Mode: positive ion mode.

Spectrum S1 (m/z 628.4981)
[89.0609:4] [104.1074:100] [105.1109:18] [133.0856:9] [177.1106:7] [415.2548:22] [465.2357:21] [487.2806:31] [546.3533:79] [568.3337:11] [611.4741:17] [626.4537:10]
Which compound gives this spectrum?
Ion formula probably C32H70NO10+. Retention time: 2.4 min.

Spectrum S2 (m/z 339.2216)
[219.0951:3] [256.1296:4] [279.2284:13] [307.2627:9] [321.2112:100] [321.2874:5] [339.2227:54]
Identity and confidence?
Neutral losses: H2O to 321.2112. Tentative formulas, best first: C13H31N4O6+ 0.16. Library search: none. Retention time: 2.5 min.

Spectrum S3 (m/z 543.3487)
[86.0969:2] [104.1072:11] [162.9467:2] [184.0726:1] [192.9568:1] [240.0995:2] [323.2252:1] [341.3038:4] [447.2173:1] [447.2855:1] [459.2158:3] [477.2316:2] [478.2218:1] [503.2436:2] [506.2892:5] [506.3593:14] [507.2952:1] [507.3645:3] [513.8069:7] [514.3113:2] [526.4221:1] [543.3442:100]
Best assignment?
By mass alone: 104.1072 C5H14NO+, 86.0969 C5H12N+. Often a marker: 104.1072 (choline); isomers are possible. No formula scored well. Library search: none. Retention time: 2.5 min.

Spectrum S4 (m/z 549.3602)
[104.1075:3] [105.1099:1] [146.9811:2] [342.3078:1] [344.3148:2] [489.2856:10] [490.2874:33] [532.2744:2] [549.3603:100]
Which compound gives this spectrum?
Neutral losses: C3H9N to 490.2874. By mass alone: 104.1075 C5H14NO+. No formula scored well. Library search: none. Retention time: 2.5 min.

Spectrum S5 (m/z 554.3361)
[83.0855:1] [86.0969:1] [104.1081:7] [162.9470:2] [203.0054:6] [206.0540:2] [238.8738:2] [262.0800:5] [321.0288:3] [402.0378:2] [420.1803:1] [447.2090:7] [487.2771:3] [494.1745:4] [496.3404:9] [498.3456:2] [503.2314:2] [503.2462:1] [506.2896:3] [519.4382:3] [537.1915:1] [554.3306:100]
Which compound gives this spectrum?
By mass alone: 104.1081 C5H14NO+, 86.0969 C5H12N+, 83.0855 C6H11+. Often a marker: 104.1081 (choline); isomers are possible. No formula scored well. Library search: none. Retention time: 2.5 min.

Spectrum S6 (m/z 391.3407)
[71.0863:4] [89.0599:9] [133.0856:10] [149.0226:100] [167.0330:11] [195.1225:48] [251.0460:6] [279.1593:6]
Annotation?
Ion formula C22H47O5+; adduct and structure open. A better scan would help confirm this. Retention time: 2.6 min.

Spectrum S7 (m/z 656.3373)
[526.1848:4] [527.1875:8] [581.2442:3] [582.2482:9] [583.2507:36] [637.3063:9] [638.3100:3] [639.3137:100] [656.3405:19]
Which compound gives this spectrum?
Ion formula probably C33H54NO8P2+. What was isolated is the M+2 isotope of that ion. Retention time: 2.6 min.

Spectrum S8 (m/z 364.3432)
[89.0600:19] [133.0855:6] [151.0959:100] [C6H15O4+] [347.3159:23] [C20H43O4+] [364.3398:10] [C20H46NO4+ precursor]
Best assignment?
[M+NH4]+ of C20H42O4; probably 2-[2-(2-tetradecoxyethoxy)ethoxy]ethanol, CCCCCCCCCCCCCCOCCOCCOCCO or a near isomer. Likely class: Organooxygen compounds. Confidence 0.72. Retention time: 2.7 min.
Ranked candidates for C20H42O4 [M+NH4]+: 2-[2-(2-tetradecoxyethoxy)ethoxy]ethanol, CCCCCCCCCCCCCCOCCOCCOCCO, p=72%; something else, p=28%

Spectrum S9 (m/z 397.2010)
[119.0850:74] [C9H11+] [133.0650:7] [C9H9O+] [135.0798:6] [C9H11O+] [207.1001:4] [C12H15O3+] [217.1226:3] [263.1260:12] [C15H19O4+] [337.3043:4] [397.1991:100] [C24H29O5+ precursor]
Which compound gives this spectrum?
Ion formula C24H29O5+; adduct and structure open. Confidence 0.94. Retention time: 2.7 min.
Ranked candidates for C24H30O6 [M+H-H2O]+: Dimethyldibenzylidene sorbitol, Cc1ccc(C2OC3COC(c4ccc(C)c(C)c4)OC3C(C(O)CO)O2)cc1C, p=21%; Cc1ccc(C)c(C2OC3COC(c4cc(C)ccc4C)OC3C(C(O)CO)O2)c1, p=4%; something else, p=75%

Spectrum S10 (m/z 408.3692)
[89.0600:17] [133.0852:21] [151.0944:4] [177.1114:5] [195.1224:100] [C8H19O5+] [391.3420:64] [C22H47O5+] [408.3680:30] [C22H50NO5+ precursor]
Which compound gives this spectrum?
[M+NH4]+ of C22H46O5; a weak lead is 2-[2-[2-(2-tetradecoxyethoxy)ethoxy]ethoxy]ethanol, CCCCCCCCCCCCCCOCCOCCOCCOCCO or something close to it. Likely class: Organooxygen compounds. Confidence 0.51. Retention time: 2.7 min.
Ranked candidates for C22H46O5 [M+NH4]+: 2-[2-[2-(2-tetradecoxyethoxy)ethoxy]ethoxy]ethanol, CCCCCCCCCCCCCCOCCOCCOCCOCCO, p=51%; something else, p=49%

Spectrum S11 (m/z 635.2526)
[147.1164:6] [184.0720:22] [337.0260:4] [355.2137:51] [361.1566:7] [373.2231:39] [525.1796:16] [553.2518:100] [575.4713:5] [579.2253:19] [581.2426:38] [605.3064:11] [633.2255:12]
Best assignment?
Tentative formulas, best first: C28H43O16+ 0.30. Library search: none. Retention time: 2.7 min.

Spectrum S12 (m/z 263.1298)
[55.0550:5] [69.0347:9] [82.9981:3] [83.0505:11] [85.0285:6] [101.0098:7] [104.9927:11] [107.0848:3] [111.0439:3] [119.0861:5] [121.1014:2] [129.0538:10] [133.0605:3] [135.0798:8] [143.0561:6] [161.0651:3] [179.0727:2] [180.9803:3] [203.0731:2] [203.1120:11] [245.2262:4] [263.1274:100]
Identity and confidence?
Ion formula C15H19O4+; adduct and structure open. Retention time: 2.8 min.

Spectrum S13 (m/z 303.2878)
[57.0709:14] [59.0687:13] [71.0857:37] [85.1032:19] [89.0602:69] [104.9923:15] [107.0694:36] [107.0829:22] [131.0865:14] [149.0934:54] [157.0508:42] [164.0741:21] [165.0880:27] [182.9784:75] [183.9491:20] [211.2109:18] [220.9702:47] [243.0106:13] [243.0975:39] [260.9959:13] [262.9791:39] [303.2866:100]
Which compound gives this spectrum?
Ion formula C18H39O3+; adduct and structure open. A better scan would help confirm this. Retention time: 2.8 min.

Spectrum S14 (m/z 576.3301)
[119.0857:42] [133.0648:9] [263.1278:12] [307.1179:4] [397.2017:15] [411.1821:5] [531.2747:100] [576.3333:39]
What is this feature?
Neutral losses: C2H7N to 531.2747. By mass alone: 119.0857 C9H11+. No formula scored well. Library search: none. Retention time: 2.9 min.

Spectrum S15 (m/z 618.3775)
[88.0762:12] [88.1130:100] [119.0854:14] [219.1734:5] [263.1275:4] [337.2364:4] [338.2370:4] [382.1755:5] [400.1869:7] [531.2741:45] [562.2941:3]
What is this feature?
By mass alone: 119.0854 C9H11+, 88.1130 C5H14N+, 88.0762 C4H10NO+. No formula scored well. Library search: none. Retention time: 2.9 min.

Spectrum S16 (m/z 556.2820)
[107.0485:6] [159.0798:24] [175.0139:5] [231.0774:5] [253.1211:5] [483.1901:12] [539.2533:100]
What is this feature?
Neutral losses: NH3 to 539.2533. Tentative formulas, best first: C33H38N3O5+ 0.31; C30H39FN3O6+ 0.15. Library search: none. Retention time: 2.9 min.

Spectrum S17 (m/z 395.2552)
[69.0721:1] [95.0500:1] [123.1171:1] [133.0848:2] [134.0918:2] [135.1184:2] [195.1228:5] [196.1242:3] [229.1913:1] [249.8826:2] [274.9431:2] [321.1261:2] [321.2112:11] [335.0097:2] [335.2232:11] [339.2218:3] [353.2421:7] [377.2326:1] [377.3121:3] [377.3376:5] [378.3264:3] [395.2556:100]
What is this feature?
Neutral losses: C2H2O to 353.2421. By mass alone: 123.1171 C9H15+, 95.0500 C6H7O+. No formula scored well. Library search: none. Retention time: 3.0 min.

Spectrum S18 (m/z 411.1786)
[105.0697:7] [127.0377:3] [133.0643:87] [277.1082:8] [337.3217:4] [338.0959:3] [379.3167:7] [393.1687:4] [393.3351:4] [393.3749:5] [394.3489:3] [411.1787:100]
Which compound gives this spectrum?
By mass alone: 105.0697 C8H9+. Tentative formulas, best first: C19H27N2O8+ 0.09. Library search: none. Retention time: 3.0 min.

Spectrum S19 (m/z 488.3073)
[102.1269:4] [C6H16N+] [135.0798:2] [176.9933:3] [229.1059:3] [261.2167:4] [C16H30NaO+] [325.2744:4] [C20H37O3+] [403.3145:5] [427.2533:7] [445.2677:61] [C21H43NaO6P+] [447.1732:2] [453.3550:7] [470.4055:10] [488.3113:100] [C23H48NNaO6P+ precursor]
Identity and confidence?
C23H48NNaO6P+; most likely C23H48NO6P as [M+Na]+. No structure assigned. Likely class: Glycerophospholipids. Confidence 0.92. Retention time: 3.0 min.

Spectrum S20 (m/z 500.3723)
[88.1118:2] [C5H14N+] [89.0606:1] [102.1295:1] [107.0261:1] [133.0837:4] [151.0497:4] [159.0777:1] [C9H12NaO+] [195.0786:3] [213.0903:2] [C14H13O2+] [257.1134:1] [301.1404:28] [C16H22NaO4+] [374.9746:3] [465.3580:4] [482.3634:3] [C29H49NNaO3+] [500.3715:100] [C29H51NNaO4+ precursor]
Best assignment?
Ion formula probably C29H51NNaO4+. This ion alone may not settle the call. Confidence 0.66. Retention time: 3.0 min.

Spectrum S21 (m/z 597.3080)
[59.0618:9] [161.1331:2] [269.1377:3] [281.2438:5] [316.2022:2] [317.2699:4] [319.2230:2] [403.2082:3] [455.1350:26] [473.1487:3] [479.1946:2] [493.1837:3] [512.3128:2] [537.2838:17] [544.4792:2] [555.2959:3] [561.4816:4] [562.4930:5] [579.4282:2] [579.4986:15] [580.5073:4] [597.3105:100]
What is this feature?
Neutral losses: C2H4O2 to 537.2838. By mass alone: 161.1331 C12H17+. No formula scored well. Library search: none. Retention time: 3.0 min.

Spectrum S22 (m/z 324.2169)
[96.0898:6] [97.0635:3] [101.0610:3] [149.0230:100] [C8H5O3+] [205.0853:36] [279.1570:41] [C16H23O4+] [306.2473:11]
Identity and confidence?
C18H30NO4+; most likely C18H26O4 as [M+NH4]+. No structure assigned. Likely class: Benzene and substituted derivatives. A better scan would help confirm this. Confidence 0.90. Retention time: 3.0 min.

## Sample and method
Sample origin: Homo sapiens
Preparation in this study: Serum lipid extraction.
Method: LC-QTOF positive mode
Material: serum
Clinical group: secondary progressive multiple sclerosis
Project: Metabolomics Workbench ST000688 - GNPS - Biomarkers for different types of Multiple Scelerosis (MS) (BMS vs SPMS lipidomics)
Accession: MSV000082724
